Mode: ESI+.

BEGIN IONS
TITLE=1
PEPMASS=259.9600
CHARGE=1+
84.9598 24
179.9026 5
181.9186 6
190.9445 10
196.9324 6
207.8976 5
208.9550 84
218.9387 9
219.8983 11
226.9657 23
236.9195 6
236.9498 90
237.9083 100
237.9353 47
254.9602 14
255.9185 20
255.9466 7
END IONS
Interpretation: Likely inorganic or metal-containing ion. Confidence 0.80. Elutes at 13.2 min.

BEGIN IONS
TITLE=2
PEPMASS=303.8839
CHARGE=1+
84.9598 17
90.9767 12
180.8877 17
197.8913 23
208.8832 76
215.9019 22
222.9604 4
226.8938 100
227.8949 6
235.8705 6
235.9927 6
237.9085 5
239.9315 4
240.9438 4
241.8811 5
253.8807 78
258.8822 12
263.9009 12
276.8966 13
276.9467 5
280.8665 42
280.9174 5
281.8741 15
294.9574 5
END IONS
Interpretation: Likely inorganic or metal-containing ion. Confidence 0.80. Elutes at 13.2 min.

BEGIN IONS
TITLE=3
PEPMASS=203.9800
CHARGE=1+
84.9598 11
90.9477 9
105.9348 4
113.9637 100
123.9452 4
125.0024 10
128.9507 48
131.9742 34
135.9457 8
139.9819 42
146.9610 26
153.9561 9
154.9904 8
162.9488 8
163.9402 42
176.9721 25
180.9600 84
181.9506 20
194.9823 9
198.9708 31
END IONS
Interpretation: Likely inorganic or metal-containing ion. Confidence 0.80. Elutes at 13.2 min.

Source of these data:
Source given for the study: environmental samples
Instrument: Q Exactive
Preparation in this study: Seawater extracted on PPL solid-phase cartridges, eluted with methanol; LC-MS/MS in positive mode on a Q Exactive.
Extract: PPL solid-phase extraction
Method: positive mode
Material: seawater dissolved organic matter
Data set: Marine DOM Hawaii K-Bay Survey
